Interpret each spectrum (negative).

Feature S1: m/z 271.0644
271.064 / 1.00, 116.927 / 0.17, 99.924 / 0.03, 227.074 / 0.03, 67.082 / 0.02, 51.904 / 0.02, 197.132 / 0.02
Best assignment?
Reads as inorganic or metal-containing ion. Estimated probability 0.80. tR 92 s. CE 21.5.

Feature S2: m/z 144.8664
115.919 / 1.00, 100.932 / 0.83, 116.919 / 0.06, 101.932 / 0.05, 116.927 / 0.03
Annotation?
Reads as inorganic or metal-containing ion. Estimated probability 0.80. The spectrum may be mixed. tR 92 s. CE 21.5.

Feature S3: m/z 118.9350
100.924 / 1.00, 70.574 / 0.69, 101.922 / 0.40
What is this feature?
Reads as inorganic or metal-containing ion. This scan alone may not settle the call. Estimated probability 0.78. The spectrum may be mixed. tR 92 s. CE 21.5.

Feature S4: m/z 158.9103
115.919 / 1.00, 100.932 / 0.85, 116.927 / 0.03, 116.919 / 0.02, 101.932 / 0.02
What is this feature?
Reads as inorganic or metal-containing ion. Estimated probability 0.80. The spectrum may be mixed. tR 92 s. CE 21.5.

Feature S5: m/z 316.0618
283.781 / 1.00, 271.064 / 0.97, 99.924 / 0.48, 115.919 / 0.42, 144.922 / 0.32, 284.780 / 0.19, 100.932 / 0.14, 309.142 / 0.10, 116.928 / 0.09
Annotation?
Reads as inorganic or metal-containing ion. Estimated probability 0.80. tR 93 s. CE 21.5.

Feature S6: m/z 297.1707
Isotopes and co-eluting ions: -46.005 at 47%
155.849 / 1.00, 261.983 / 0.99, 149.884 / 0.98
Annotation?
Tentative composition C16H25O5-. tR 93 s. CE 21.5.

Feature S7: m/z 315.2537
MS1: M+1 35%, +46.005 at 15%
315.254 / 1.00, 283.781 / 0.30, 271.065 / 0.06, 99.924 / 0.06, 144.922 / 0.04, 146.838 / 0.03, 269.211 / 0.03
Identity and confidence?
Tentative composition C18H35O4-. This scan alone may not settle the call. tR 94 s. CE 21.5.

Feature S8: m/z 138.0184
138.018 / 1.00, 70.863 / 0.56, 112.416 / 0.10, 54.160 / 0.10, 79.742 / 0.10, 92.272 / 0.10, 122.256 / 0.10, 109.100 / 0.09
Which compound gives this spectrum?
Reads as inorganic or metal-containing ion. This scan alone may not settle the call. Estimated probability 0.78. tR 94 s. CE 21.5.

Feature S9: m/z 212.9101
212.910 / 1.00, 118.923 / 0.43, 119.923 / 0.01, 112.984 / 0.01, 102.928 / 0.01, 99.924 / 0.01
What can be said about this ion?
Reads as inorganic or metal-containing ion. Estimated probability 0.80. tR 94 s. CE 21.5.

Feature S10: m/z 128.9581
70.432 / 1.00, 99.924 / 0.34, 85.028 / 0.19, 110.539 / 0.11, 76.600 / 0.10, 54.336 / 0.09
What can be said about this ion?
Reads as inorganic or metal-containing ion. This scan alone may not settle the call. Estimated probability 0.78. The spectrum may be mixed. tR 95 s. CE 21.5.

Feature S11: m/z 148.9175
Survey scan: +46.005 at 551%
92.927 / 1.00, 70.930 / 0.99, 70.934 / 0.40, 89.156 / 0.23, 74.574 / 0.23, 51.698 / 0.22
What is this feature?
Reads as inorganic or metal-containing ion. This scan alone may not settle the call. Estimated probability 0.78. tR 95 s. CE 21.5.

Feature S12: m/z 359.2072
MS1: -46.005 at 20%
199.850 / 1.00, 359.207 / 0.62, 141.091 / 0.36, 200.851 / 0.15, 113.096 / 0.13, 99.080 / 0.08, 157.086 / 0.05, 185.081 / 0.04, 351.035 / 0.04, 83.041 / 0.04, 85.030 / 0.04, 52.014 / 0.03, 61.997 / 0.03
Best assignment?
Tentative composition C18H31O7-. This scan alone may not settle the call. Some main peaks are unassigned, so the spectrum may be mixed. tR 95 s. CE 21.5.

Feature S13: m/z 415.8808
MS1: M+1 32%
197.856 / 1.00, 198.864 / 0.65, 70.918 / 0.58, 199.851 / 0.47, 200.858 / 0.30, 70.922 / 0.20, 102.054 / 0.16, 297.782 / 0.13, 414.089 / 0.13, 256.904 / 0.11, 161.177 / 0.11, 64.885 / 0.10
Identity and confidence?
Reads as inorganic or metal-containing ion. Estimated probability 0.80. tR 95 s. CE 21.5.

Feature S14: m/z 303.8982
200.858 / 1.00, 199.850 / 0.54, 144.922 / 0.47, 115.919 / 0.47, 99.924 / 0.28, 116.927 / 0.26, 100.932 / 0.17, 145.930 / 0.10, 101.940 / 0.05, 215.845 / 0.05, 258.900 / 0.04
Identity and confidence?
Reads as inorganic or metal-containing ion. Estimated probability 0.80. tR 96 s. CE 21.5.

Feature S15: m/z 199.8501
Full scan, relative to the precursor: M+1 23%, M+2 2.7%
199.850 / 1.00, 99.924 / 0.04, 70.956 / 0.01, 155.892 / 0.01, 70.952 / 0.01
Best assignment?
Reads as inorganic or metal-containing ion. This scan alone may not settle the call. Estimated probability 0.78. tR 96 s. CE 21.5.

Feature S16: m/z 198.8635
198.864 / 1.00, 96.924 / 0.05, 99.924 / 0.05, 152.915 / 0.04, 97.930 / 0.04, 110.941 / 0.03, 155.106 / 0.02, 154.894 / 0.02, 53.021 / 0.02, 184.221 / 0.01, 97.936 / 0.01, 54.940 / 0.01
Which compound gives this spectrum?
Reads as inorganic or metal-containing ion. Estimated probability 0.80. tR 97 s. CE 21.5.

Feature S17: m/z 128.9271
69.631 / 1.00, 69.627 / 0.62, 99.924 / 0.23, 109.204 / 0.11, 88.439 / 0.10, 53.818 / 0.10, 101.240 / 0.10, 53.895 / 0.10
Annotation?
Reads as inorganic or metal-containing ion. This scan alone may not settle the call. Estimated probability 0.78. The spectrum may be mixed. tR 97 s. CE 21.5.

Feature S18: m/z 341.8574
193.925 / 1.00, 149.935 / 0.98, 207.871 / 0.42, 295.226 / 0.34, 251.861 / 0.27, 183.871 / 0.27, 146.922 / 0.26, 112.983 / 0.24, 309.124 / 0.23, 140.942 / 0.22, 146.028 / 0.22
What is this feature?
Reads as inorganic or metal-containing ion. Estimated probability 0.65. tR 97 s. CE 21.5.

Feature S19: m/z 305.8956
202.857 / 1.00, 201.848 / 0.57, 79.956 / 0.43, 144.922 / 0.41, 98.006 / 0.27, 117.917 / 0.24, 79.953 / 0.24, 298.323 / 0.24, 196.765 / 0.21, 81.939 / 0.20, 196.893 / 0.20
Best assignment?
Reads as inorganic or metal-containing ion. Estimated probability 0.80. The spectrum may be mixed. tR 97 s. CE 21.5.

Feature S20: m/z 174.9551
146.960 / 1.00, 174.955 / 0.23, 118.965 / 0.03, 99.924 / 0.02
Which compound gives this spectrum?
Reads as inorganic or metal-containing ion. Estimated probability 0.80. tR 98 s. CE 21.5.

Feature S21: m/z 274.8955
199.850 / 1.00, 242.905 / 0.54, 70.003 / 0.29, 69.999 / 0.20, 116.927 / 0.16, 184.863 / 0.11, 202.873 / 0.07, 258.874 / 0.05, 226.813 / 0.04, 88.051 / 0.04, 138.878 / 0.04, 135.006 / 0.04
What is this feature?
Reads as inorganic or metal-containing ion. Estimated probability 0.80. tR 99 s. CE 21.5.

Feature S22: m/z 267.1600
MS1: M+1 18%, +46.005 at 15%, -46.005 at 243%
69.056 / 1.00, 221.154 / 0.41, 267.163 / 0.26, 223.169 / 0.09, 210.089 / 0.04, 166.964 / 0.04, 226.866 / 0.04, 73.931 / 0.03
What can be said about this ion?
Tentative composition C15H23O4-. tR 99 s. CE 21.5.

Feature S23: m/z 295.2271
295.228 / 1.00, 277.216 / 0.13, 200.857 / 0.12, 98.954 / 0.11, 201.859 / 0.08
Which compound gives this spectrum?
Tentative composition C18H31O3-. The spectrum may be mixed. tR 99 s. CE 21.5.

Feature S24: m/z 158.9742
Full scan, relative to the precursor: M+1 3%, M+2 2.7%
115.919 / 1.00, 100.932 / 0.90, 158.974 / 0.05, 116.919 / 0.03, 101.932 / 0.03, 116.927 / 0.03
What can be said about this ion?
Reads as inorganic or metal-containing ion. Estimated probability 0.80. tR 99 s. CE 21.5.

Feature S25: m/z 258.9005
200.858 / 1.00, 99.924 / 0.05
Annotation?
Reads as inorganic or metal-containing ion. This scan alone may not settle the call. Estimated probability 0.78. tR 100 s. CE 21.5.

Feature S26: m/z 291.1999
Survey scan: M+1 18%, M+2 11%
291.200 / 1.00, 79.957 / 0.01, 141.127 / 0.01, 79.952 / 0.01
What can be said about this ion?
Tentative composition C15H31O3S-. This scan alone may not settle the call. Estimated probability 0.70. tR 100 s. CE 21.5.
Chance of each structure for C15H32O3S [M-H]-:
- pentadecane-1-sulfonic acid, CCCCCCCCCCCCCCCS(=O)(=O)O: 16%
- pentadecane-5-sulfonic acid, CCCCCCCCCCC(CCCC)S(=O)(=O)O: 3%
- pentadecane-4-sulfonic acid, CCCCCCCCCCCC(CCC)S(=O)(=O)O: 3%
- other: 78%

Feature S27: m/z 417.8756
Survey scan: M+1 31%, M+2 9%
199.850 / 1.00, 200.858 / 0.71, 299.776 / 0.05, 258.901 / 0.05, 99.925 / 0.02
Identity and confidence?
Reads as inorganic or metal-containing ion. Estimated probability 0.80. tR 100 s. CE 21.5.

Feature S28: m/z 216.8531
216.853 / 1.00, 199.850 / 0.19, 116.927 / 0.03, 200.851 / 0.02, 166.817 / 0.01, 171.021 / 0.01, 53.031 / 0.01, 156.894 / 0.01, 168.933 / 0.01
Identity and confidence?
Reads as inorganic or metal-containing ion. Estimated probability 0.80. tR 100 s. CE 21.5.

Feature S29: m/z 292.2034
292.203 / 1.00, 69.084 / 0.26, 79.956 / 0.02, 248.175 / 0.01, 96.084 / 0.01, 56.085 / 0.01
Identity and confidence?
Tentative composition C15H31O3S-. What was isolated is the M+1 isotope of that ion. tR 100 s. CE 21.5.

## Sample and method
Species: Solanum lycopersicum
Mass spectrometer: Thermo Q Exactive Plus Orbitrap
Study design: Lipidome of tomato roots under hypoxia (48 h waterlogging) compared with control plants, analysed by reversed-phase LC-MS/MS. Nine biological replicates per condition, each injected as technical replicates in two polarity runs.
Treatment: control (no waterlogging)
Strain: Moneymaker
Material: roots
Method: C30 reversed phase, negative mode
Extract: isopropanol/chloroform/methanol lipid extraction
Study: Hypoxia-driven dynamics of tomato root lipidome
